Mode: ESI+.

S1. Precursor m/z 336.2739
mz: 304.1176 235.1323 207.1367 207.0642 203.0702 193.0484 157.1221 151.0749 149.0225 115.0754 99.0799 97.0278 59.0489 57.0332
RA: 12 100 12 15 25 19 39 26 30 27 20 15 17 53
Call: C17H38NO5+; most likely C17H34O5 as [M+NH4]+. No structure assigned. It comes off at 11.7 min.

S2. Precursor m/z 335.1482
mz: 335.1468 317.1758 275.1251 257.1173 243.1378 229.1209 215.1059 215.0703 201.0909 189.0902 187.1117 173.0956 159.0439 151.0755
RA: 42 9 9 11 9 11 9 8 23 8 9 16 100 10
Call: C18H23O6+; most likely C18H22O6 as [M+H]+. No structure assigned. It comes off at 11.0 min.
Assigned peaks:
- m/z 151.0755 C9H11O2+
- m/z 159.0439 C10H7O2+
- m/z 173.0956 C12H13O+
- m/z 187.1117 C13H15O+
- m/z 189.0902 C12H13O2+
- m/z 201.0909 C13H13O2+
- m/z 215.0703 C13H11O3+
- m/z 215.1059 C14H15O2+
- m/z 229.1209 C15H17O2+
- m/z 243.1378 C16H19O2+ loss of C2H4O4
- m/z 257.1173 C16H17O3+ loss of C2H6O3
- m/z 335.1468 C18H23O6+ precursor

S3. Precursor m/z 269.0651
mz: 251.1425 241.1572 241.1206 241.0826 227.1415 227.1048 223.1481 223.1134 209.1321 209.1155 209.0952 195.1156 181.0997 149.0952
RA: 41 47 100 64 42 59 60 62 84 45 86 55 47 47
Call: The ion is C12H13O7+. A better scan would help confirm this. It comes off at 10.4 min.

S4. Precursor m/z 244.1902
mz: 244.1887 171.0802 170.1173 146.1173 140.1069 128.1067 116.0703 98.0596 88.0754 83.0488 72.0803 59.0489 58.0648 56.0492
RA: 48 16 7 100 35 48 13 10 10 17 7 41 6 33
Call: [M+H]+ of C13H25NO3; best candidate, uncertain: CC(C)(O)CON1C(C)(C)CC(=O)CC1(C)C. It comes off at 9.9 min.
Structure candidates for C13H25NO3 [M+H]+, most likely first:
- CC(C)(O)CON1C(C)(C)CC(=O)CC1(C)C (0.63)
- CC(C)(O)CON1CCC(=O)C(C)(C)C1(C)C (0.07)
- not listed (0.30)
Assigned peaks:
- m/z 56.0492 C3H6N+
- m/z 58.0648 C3H8N+
- m/z 59.0489 C3H7O+
- m/z 72.0803 C4H10N+
- m/z 83.0488 C5H7O+
- m/z 88.0754 C4H10NO+
- m/z 98.0596 C5H8NO+
- m/z 116.0703 C5H10NO2+
- m/z 128.1067 C7H14NO+
- m/z 140.1069 C8H14NO+
- m/z 146.1173 C7H16NO2+ loss of C6H10O
- m/z 170.1173 C9H16NO2+ loss of C4H10O
- m/z 244.1887 C13H26NO3+ precursor

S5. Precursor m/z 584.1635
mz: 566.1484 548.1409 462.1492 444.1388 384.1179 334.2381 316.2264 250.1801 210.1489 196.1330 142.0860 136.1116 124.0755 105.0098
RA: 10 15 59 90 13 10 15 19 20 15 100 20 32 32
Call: Neutral losses: 2 H2O to 548.1409. Low-mass fragments fit 142.0860 C7H12NO2+, 136.1116 C9H14N+, 124.0755 C7H10NO+. No formula scored well. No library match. It comes off at 10.5 min.

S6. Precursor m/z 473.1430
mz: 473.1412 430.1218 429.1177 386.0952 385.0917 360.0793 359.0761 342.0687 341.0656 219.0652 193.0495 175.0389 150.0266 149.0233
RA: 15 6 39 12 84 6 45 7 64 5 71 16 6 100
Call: [M+H]+ of C24H24O10; a weak lead is O=C1OCCOCCOC(=O)c2cccc(c2)C(=O)OCCOCCOC(=O)c2cccc1c2 or something close to it. Likely class: Carboxylic acids and derivatives. It comes off at 11.9 min.
Structure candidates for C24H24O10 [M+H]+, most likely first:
- O=C1OCCOCCOC(=O)c2ccc(cc2)C(=O)OCCOCCOC(=O)c2ccc1cc2 (0.30)
- O=C1OCCOCCOC(=O)c2cccc(c2)C(=O)OCCOCCOC(=O)c2cccc1c2 (0.10)
- O=C1OCCOCCOC(=O)c2ccccc2C(=O)OCCOCCOC(=O)c2ccccc21 (0.05)
- not listed (0.55)
Assigned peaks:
- m/z 149.0233 C8H5O3+
- m/z 175.0389 C10H7O3+
- m/z 193.0495 C10H9O4+
- m/z 219.0652 C12H11O4+
- m/z 341.0656 C18H13O7+
- m/z 359.0761 C18H15O8+
- m/z 385.0917 C20H17O8+ loss of C4H8O2
- m/z 429.1177 C22H21O9+ loss of C2H4O
- m/z 473.1412 C24H25O10+ precursor

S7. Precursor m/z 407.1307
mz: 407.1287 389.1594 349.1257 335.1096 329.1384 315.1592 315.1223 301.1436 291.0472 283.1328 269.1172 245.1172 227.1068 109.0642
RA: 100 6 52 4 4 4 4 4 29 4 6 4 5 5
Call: Ion formula probably C18H24NaO9+. It comes off at 10.5 min.
Assigned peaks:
- m/z 109.0642 C7H9O+
- m/z 227.1068 C15H15O2+
- m/z 245.1172 C15H17O3+
- m/z 269.1172 C17H17O3+
- m/z 291.0472 C12H12NaO7+
- m/z 315.1223 C18H19O5+ loss of H5NaO4
- m/z 335.1096 C15H20NaO7+ loss of C3H4O2
- m/z 349.1257 C16H22NaO7+ loss of C2H2O2
- m/z 407.1287 C18H24NaO9+ precursor

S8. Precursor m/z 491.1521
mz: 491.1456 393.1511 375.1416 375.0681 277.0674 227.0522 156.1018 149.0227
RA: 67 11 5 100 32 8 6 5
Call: Low-mass fragments fit 156.1018 C8H14NO2+. No formula scored well. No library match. It comes off at 11.3 min.

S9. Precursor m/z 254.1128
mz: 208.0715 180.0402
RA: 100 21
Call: C11H16N3O4+; most likely C11H15N3O4 as [M+H]+. No structure assigned. It comes off at 11.0 min.
Structure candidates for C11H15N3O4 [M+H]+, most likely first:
- diethyl 2-[(1H-pyrazol-5-ylamino)methylidene]propanedioate, CCOC(=O)C(=CNc1ccn[nH]1)C(=O)OCC (0.06)
- diethyl 2,6-diaminopyridine-3,5-dicarboxylate, CCOC(=O)c1cc(C(=O)OCC)c(N)nc1N (0.05)
- not listed (0.89)
Assigned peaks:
- m/z 180.0402 C7H6N3O3+ loss of C4H10O
- m/z 208.0715 C9H10N3O3+ loss of C2H6O

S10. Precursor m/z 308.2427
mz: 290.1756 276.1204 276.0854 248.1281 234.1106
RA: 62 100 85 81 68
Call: Ion formula probably C15H34NO5+. This ion alone may not settle the call. It comes off at 11.7 min.

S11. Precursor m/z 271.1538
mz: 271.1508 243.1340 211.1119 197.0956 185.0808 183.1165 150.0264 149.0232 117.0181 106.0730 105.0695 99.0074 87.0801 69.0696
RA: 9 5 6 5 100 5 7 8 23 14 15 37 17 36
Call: Ion formula probably C14H23O5+. It comes off at 9.7 min.
Assigned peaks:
- m/z 69.0696 C5H9+
- m/z 87.0801 C5H11O+
- m/z 99.0074 C4H3O3+
- m/z 105.0695 C8H9+
- m/z 117.0181 C4H5O4+
- m/z 149.0232 C8H5O3+
- m/z 185.0808 C9H13O4+ loss of C5H10O
- m/z 271.1508 C14H23O5+ precursor

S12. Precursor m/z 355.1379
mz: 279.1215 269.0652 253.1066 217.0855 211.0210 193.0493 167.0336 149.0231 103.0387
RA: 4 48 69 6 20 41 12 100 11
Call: C17H23O8+; most likely C17H22O8 as [M+H]+. No structure assigned. Likely class: Benzene and substituted derivatives. It comes off at 11.0 min.
Assigned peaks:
- m/z 103.0387 C4H7O3+
- m/z 149.0231 C8H5O3+
- m/z 167.0336 C8H7O4+
- m/z 193.0493 C10H9O4+
- m/z 217.0855 C13H13O3+
- m/z 253.1066 C13H17O5+
- m/z 269.0652 C12H13O7+ loss of C5H10O
- m/z 279.1215 C15H19O5+ loss of C2H4O3

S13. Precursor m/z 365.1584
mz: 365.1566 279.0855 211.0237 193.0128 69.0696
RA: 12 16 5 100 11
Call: Ion formula probably C19H25O7+. It comes off at 11.0 min.
Assigned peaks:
- m/z 69.0696 C5H9+
- m/z 193.0128 C9H5O5+
- m/z 211.0237 C9H7O6+
- m/z 279.0855 C14H15O6+ loss of C5H10O
- m/z 365.1566 C19H25O7+ precursor

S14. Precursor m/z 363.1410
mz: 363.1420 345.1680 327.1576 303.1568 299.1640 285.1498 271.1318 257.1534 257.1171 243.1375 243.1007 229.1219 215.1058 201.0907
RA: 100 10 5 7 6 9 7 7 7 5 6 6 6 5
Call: C17H24NaO7+; most likely C17H24O7 as [M+Na]+. No structure assigned. Likely class: Benzene and substituted derivatives. This ion alone may not settle the call. It comes off at 10.7 min.
Assigned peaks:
- m/z 201.0907 C13H13O2+
- m/z 215.1058 C14H15O2+
- m/z 229.1219 C15H17O2+
- m/z 243.1007 C15H15O3+
- m/z 243.1375 C16H19O2+
- m/z 257.1171 C16H17O3+
- m/z 271.1318 C17H19O3+ loss of H5NaO4
- m/z 363.1420 C17H24NaO7+ precursor

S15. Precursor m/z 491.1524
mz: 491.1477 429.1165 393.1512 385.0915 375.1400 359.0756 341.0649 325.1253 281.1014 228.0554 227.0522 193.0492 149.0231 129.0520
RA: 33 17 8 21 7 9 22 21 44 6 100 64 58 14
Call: Ion formula probably C22H28NaO11+. This ion alone may not settle the call. It comes off at 11.7 min.
Assigned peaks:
- m/z 129.0520 C4H10NaO3+
- m/z 149.0231 C8H5O3+
- m/z 193.0492 C10H9O4+
- m/z 227.0522 C8H12NaO6+
- m/z 281.1014 C14H17O6+
- m/z 325.1253 C14H22NaO7+
- m/z 375.1400 C18H24NaO7+
- m/z 385.0915 C20H17O8+
- m/z 393.1512 C18H26NaO8+ loss of C4H2O3
- m/z 491.1477 C22H28NaO11+ precursor

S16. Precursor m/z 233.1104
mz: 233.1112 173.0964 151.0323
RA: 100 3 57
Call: [M+H]+ of C13H16N2S; a weak lead is N-Cyclohexyl-1,3-benzothiazol-2-amine, c1ccc2sc(NC3CCCCC3)nc2c1 or something close to it. A better scan would help confirm this. It comes off at 10.5 min.
Structure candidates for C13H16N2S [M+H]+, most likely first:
- N-Cyclohexyl-1,3-benzothiazol-2-amine, c1ccc2sc(NC3CCCCC3)nc2c1 (0.31)
- 3-cyclohexyl-1H-benzimidazole-2-thione, S=c1[nH]c2ccccc2n1C1CCCCC1 (0.03)
- not listed (0.66)
Assigned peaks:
- m/z 151.0323 C7H7N2S+ loss of C6H10
- m/z 233.1112 C13H17N2S+ precursor

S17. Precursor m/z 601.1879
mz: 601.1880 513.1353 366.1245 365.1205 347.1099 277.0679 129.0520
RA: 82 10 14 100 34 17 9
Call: Likely O=C(OCCOCCO)c1ccccc1C(=O)OCCOCCOC(=O)c1ccccc1C(=O)OCCOCCO (C28H34O13, [M+Na]+). Likely class: Carboxylic acids and derivatives. It comes off at 11.7 min.
Structure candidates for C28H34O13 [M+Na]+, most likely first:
- O=C(OCCOCCO)c1ccccc1C(=O)OCCOCCOC(=O)c1ccccc1C(=O)OCCOCCO (0.71)
- not listed (0.29)
Assigned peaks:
- m/z 129.0520 C4H10NaO3+
- m/z 277.0679 C12H14NaO6+
- m/z 347.1099 C16H20NaO7+
- m/z 365.1205 C16H22NaO8+
- m/z 513.1353 C24H26NaO11+ loss of C4H8O2
- m/z 601.1880 C28H34NaO13+ precursor

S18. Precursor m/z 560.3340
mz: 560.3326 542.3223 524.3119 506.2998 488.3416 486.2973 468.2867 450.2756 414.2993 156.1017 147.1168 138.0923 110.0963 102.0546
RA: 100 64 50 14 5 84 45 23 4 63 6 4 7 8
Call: Neutral losses: H2O to 542.3223, 2 H2O to 524.3119. Low-mass fragments fit 156.1017 C8H14NO2+, 147.1168 C11H15+, 110.0963 C7H12N+, 102.0546 C4H8NO2+. No formula scored well. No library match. It comes off at 11.6 min.

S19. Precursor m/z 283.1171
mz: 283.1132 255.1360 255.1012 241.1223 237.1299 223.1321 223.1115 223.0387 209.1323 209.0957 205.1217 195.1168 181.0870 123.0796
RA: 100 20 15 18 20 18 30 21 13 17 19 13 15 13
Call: Ion formula probably C14H19O6+. A better scan would help confirm this. It comes off at 9.4 min.

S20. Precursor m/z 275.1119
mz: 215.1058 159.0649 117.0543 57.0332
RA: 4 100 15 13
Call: Ion formula probably C12H19O7+. It comes off at 9.8 min.
Structure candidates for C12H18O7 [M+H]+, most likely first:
- 2,3-diacetyloxypropyl 4-oxopentanoate, CC(=O)CCC(=O)OCC(COC(C)=O)OC(C)=O (0.09)
- CC(=O)CCC(=O)OC(COC(C)=O)COC(C)=O (in silico) (0.08)
- not listed (0.83)
Assigned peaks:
- m/z 57.0332 C3H5O+
- m/z 117.0543 C5H9O3+
- m/z 159.0649 C7H11O4+

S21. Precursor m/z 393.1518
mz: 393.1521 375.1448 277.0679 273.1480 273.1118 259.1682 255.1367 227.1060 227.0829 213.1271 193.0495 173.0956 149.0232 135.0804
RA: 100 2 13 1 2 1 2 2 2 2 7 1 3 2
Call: C18H26NaO8+; most likely C18H26O8 as [M+Na]+. No structure assigned. Likely class: Benzene and substituted derivatives. A better scan would help confirm this. It comes off at 10.1 min.
Assigned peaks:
- m/z 135.0804 C9H11O+
- m/z 149.0232 C8H5O3+
- m/z 173.0956 C12H13O+
- m/z 193.0495 C10H9O4+
- m/z 213.1271 C15H17O+
- m/z 227.1060 C15H15O2+
- m/z 255.1367 C17H19O2+
- m/z 273.1118 C16H17O4+
- m/z 273.1480 C17H21O3+
- m/z 277.0679 C12H14NaO6+
- m/z 393.1521 C18H26NaO8+ precursor

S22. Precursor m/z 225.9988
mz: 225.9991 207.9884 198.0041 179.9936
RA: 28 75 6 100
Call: Likely 2-(1,3-benzothiazol-2-ylsulfanyl)acetic acid, O=C(O)CSc1nc2ccccc2s1 (C9H7NO2S2, [M+H]+). Likely class: Benzothiazoles. It comes off at 10.5 min.
Structure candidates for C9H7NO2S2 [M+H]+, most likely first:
- 2-(1,3-benzothiazol-2-ylsulfanyl)acetic acid, O=C(O)CSc1nc2ccccc2s1 (0.79)
- not listed (0.21)
Assigned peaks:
- m/z 179.9936 C8H6NS2+ loss of CH2O2
- m/z 198.0041 C8H8NOS2+ loss of CO
- m/z 207.9884 C9H6NOS2+ loss of H2O
- m/z 225.9991 C9H8NO2S2+ precursor

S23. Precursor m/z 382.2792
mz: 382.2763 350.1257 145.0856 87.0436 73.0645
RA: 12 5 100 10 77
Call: C18H40NO7+; most likely C18H36O7 as [M+NH4]+. No structure assigned. It comes off at 10.8 min.
Assigned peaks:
- m/z 73.0645 C4H9O+
- m/z 87.0436 C4H7O2+
- m/z 145.0856 C7H13O3+
- m/z 382.2763 C18H40NO7+ precursor

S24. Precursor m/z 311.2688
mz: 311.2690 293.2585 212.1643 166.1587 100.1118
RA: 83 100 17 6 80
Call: [M+H]+ of C18H34N2O2; best candidate, uncertain: 1,8-diazacycloicosane-9,20-dione, O=C1CCCCCCCCCCC(=O)NCCCCCCN1. It comes off at 11.4 min.
Structure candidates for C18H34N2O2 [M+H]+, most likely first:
- 1,8-diazacycloicosane-9,20-dione, O=C1CCCCCCCCCCC(=O)NCCCCCCN1 (0.52)
- not listed (0.48)
Assigned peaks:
- m/z 100.1118 C6H14N+
- m/z 166.1587 C11H20N+
- m/z 212.1643 C12H22NO2+ loss of C6H13N
- m/z 293.2585 C18H33N2O+ loss of H2O
- m/z 311.2690 C18H35N2O2+ precursor

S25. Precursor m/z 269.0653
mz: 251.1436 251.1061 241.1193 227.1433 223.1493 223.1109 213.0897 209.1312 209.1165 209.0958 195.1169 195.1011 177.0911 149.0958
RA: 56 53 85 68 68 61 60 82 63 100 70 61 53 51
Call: Ion formula probably C12H13O7+. A better scan would help confirm this. It comes off at 11.2 min.

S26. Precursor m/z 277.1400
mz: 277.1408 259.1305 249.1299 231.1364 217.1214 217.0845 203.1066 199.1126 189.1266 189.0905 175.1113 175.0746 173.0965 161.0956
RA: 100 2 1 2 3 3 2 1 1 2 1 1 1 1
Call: Ion formula probably C14H22NaO4+. A better scan would help confirm this. It comes off at 9.7 min.
Assigned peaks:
- m/z 161.0956 C11H13O+
- m/z 173.0965 C12H13O+
- m/z 175.0746 C11H11O2+
- m/z 175.1113 C12H15O+
- m/z 189.0905 C12H13O2+ loss of C2H9NaO2
- m/z 189.1266 C13H17O+ loss of CH5NaO3
- m/z 203.1066 C13H15O2+ loss of CH7NaO2
- m/z 217.1214 C14H17O2+ loss of H5NaO2
- m/z 259.1305 C14H20NaO3+ loss of H2O
- m/z 277.1408 C14H22NaO4+ precursor

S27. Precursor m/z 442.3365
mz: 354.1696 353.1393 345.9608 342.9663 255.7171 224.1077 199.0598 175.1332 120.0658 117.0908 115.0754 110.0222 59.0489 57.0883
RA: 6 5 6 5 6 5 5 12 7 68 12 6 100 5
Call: Likely PPG (7), CC(O)COC(C)COC(C)COC(C)COC(C)COC(C)COC(C)CO (C21H44O8, [M+NH4]+). Likely class: Organooxygen compounds. It comes off at 11.6 min.
Structure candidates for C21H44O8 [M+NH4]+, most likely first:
- PPG (7), CC(O)COC(C)COC(C)COC(C)COC(C)COC(C)COC(C)CO (0.81)
- CC(O)COCC(C)OCC(C)OCC(C)OCC(C)OCC(C)OCC(C)O (0.03)
- not listed (0.16)
Assigned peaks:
- m/z 59.0489 C3H7O+
- m/z 115.0754 C6H11O2+
- m/z 117.0908 C6H13O2+
- m/z 175.1332 C9H19O3+

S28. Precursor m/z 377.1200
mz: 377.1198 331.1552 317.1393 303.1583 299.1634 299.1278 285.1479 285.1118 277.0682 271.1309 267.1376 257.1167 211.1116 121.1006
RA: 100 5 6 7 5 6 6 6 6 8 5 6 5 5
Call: C17H22NaO8+; most likely C17H22O8 as [M+Na]+. No structure assigned. A better scan would help confirm this. It comes off at 11.0 min.
Structure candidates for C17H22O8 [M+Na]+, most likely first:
- Fusarenon X, CC(=O)OC1C(O)C2OC3C=C(C)C(=O)C(O)C3(CO)C1(C)C21CO1 (0.15)
- not listed (0.85)
Assigned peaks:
- m/z 121.1006 C9H13+
- m/z 211.1116 C15H15O+
- m/z 257.1167 C16H17O3+
- m/z 277.0682 C12H14NaO6+
- m/z 285.1118 C17H17O4+ loss of H5NaO4
- m/z 377.1198 C17H22NaO8+ precursor

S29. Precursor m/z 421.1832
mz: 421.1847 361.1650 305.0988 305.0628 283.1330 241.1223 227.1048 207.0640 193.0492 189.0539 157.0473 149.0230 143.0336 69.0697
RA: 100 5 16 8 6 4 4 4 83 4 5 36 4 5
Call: Ion formula probably C20H30NaO8+. A better scan would help confirm this. It comes off at 11.9 min.
Assigned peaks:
- m/z 69.0697 C5H9+
- m/z 143.0336 C6H7O4+
- m/z 149.0230 C8H5O3+
- m/z 157.0473 C5H10NaO4+
- m/z 189.0539 C11H9O3+
- m/z 193.0492 C10H9O4+
- m/z 207.0640 C11H11O4+
- m/z 283.1330 C18H19O3+
- m/z 305.0628 C13H14NaO7+
- m/z 305.0988 C14H18NaO6+
- m/z 421.1847 C20H30NaO8+ precursor

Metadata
Source given for the study: environmental samples
Acquired on: Q Exactive
Preparation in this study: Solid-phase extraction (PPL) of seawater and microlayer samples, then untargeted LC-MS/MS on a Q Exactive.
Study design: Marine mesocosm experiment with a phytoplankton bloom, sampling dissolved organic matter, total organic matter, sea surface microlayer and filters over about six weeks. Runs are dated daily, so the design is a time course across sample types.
Material: dissolved organic matter
Setting: seaspray mesocosm
Extract: solid-phase extraction (PPL)
Study: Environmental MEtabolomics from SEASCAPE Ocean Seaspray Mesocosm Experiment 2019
